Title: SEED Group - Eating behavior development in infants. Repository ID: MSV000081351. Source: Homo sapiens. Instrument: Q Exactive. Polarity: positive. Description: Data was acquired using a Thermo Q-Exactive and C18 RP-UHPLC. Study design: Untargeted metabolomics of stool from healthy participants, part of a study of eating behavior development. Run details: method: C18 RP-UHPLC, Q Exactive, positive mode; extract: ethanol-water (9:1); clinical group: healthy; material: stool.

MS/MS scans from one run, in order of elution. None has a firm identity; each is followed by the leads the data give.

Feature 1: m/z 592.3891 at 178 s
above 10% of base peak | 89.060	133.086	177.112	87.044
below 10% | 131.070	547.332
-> C26H58NO13+; most likely C26H54O13 as [M+NH4]+. No structure assigned. Likely class: Organooxygen compounds. (p = 0.77).
Annotated peaks: 177.112 C8H17O4+; 89.060 C4H9O2+; 87.044 C4H7O2+
Candidates for C26H54O13 [M+NH4]+, with the chance of each: CCOCCOCCOCCOCCOCCOCCOCCOCCOCCOCCOCCOCCO 0.43; OCCOCCOCCOCCOCCOCCCCOCCOCCOCCOCCOCCOCCO 0.05; something else 0.52

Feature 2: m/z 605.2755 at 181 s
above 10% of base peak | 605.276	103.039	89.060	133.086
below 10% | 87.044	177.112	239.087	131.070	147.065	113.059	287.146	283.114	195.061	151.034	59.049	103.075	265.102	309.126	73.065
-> Formula candidates: C23H45N2O16+ (97% of fragment height). Assuming C23H45N2O16+: fragment formulas: 283.114 C9H19N2O8+, 239.087 C7H15N2O7+, 195.061 C5H11N2O6+, 177.112 C8H17O4+, 151.034 C3H7N2O5+, 147.065 C6H11O4+, 131.070 C6H11O3+, 113.059 C6H9O2+, 103.039 C4H7O3+, 89.060 C4H9O2+, 87.044 C4H7O2+.

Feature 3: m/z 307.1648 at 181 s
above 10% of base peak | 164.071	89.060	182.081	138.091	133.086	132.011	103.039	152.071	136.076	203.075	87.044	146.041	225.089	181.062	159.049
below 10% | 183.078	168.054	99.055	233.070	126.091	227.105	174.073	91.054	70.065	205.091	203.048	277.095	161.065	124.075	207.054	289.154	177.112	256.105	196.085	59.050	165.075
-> The ion is C16H23N2O4+. This scan alone may not settle the call. (p = 0.97).
Annotated peaks: 289.154 C16H21N2O3+ (H2O lost); 182.081 C9H12NO3+; 164.071 C9H10NO2+; 152.071 C8H10NO2+; 138.091 C8H12NO+; 136.076 C8H10NO+; 126.091 C7H12NO+; 124.075 C7H10NO+; 103.039 C4H7O3+; 99.055 C4H7N2O+; 91.054 C7H7+; 87.044 C4H7O2+; 70.065 C4H8N+; 59.050 C3H7O+

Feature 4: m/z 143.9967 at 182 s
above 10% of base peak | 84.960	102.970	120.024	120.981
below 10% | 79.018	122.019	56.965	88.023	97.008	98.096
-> Reads as inorganic or metal-containing ion. This scan alone may not settle the call. (p = 0.78)

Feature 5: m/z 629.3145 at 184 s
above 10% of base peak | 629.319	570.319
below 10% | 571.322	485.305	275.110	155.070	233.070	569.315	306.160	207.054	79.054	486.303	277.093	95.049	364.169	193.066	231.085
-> Fragments with one fitting formula: 155.070 C8H11O3+, 79.054 C6H7+.

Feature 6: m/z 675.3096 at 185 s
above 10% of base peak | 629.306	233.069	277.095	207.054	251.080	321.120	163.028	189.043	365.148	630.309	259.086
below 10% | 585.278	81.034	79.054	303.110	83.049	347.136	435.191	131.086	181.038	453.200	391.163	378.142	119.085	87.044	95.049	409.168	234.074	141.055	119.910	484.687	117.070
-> Mass differences fit CH2O2 to 629.306. Fragments with one fitting formula: 83.049 C5H7O+, 81.034 C5H5O+, 79.054 C6H7+.

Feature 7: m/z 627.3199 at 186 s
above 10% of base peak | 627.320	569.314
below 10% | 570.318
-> Ion formula probably C26H52NaO15+. This scan alone may not settle the call. (p = 0.70)

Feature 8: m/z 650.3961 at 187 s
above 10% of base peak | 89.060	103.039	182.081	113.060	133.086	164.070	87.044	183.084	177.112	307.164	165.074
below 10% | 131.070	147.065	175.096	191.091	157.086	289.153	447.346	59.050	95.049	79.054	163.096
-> The ion is C28H60NO15+. This scan alone may not settle the call. (p = 0.91).
Annotated peaks: 191.091 C8H15O5+; 182.081 C9H12NO3+; 177.112 C8H17O4+; 175.096 C8H15O4+; 164.070 C9H10NO2+; 157.086 C8H13O3+; 147.065 C6H11O4+; 131.070 C6H11O3+; 113.060 C6H9O2+; 103.039 C4H7O3+; 89.060 C4H9O2+; 87.044 C4H7O2+

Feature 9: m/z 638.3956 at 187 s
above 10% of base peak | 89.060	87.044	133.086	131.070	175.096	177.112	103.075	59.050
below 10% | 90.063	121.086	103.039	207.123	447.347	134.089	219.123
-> C27H60NO15+; most likely C27H56O15 as [M+NH4]+. No structure assigned. (p = 0.72).
Annotated peaks: 177.112 C8H17O4+; 175.096 C8H15O4+; 131.070 C6H11O3+; 121.086 C5H13O3+; 103.075 C5H11O2+; 89.060 C4H9O2+; 87.044 C4H7O2+; 59.050 C3H7O+

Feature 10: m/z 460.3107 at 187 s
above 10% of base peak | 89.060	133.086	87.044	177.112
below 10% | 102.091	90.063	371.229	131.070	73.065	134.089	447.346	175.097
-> C20H46NO10+; most likely C20H42O10 as [M+NH4]+. No structure assigned. Likely class: Organooxygen compounds. (p = 0.87).
Annotated peaks: 371.229 C16H35O9+ (C4H11NO lost); 177.112 C8H17O4+; 131.070 C6H11O3+; 89.060 C4H9O2+; 87.044 C4H7O2+
Candidates for C20H42O10 [M+NH4]+, with the chance of each: PEG-10EO, CCOCCOCCOCCOCCOCCOCCOCCOCCOCCO 0.49; something else 0.51

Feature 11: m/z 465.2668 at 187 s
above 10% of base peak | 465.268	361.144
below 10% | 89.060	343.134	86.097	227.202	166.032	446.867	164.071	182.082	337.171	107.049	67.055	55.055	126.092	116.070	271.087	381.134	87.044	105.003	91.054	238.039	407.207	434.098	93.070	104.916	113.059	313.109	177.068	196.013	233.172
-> Fragments with one fitting formula: 126.092 C7H12NO+, 116.070 C5H10NO2+, 107.049 C7H7O+, 93.070 C7H9+, 91.054 C7H7+, 89.060 C4H9O2+, 87.044 C4H7O2+, 86.097 C5H12N+, 67.055 C5H7+, 55.055 C4H7+. Possible markers: 89.060 (polyethylene glycol unit), 86.097 (leucine or isoleucine immonium).

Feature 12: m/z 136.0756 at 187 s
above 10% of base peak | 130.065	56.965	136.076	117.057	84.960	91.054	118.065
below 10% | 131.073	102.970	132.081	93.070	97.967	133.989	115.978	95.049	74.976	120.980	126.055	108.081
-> Ion formula probably C8H10NO+. Some main peaks are unassigned, so the spectrum may be mixed.

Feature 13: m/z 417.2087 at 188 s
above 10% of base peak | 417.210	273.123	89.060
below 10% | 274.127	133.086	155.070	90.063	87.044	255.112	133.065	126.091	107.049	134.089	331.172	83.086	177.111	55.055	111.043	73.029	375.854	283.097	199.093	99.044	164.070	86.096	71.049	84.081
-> The ion is C18H34NaO9+. Another ion of the same compound would help confirm this.

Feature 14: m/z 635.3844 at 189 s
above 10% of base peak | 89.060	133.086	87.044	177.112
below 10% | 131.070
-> [M+H]+ of C28H58O15, probably HO-PEG14-OH, OCCOCCOCCOCCOCCOCCOCCOCCOCCOCCOCCOCCOCCOCCO. Likely class: Organooxygen compounds. (p = 0.83).
Annotated peaks: 177.112 C8H17O4+; 89.060 C4H9O2+; 87.044 C4H7O2+
Candidates for C28H58O15 [M+H]+, with the chance of each: HO-PEG14-OH, OCCOCCOCCOCCOCCOCCOCCOCCOCCOCCOCCOCCOCCOCCO 0.83; something else 0.17

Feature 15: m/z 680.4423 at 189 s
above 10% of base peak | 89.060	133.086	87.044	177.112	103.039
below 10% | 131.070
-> C30H66NO15+; most likely C30H62O15 as [M+NH4]+. No structure assigned. Likely class: Organooxygen compounds. (p = 0.87).
Annotated peaks: 177.112 C8H17O4+; 131.070 C6H11O3+; 103.039 C4H7O3+; 89.060 C4H9O2+; 87.044 C4H7O2+
Candidates for C30H62O15 [M+NH4]+, with the chance of each: CCOCCOCCOCCOCCOCCOCCOCCOCCOCCOCCOCCOCCOCCOCCO 0.43; OCCOCCOCCOCCOCCOCCOCCCCOCCOCCOCCOCCOCCOCCOCCO 0.17; something else 0.40
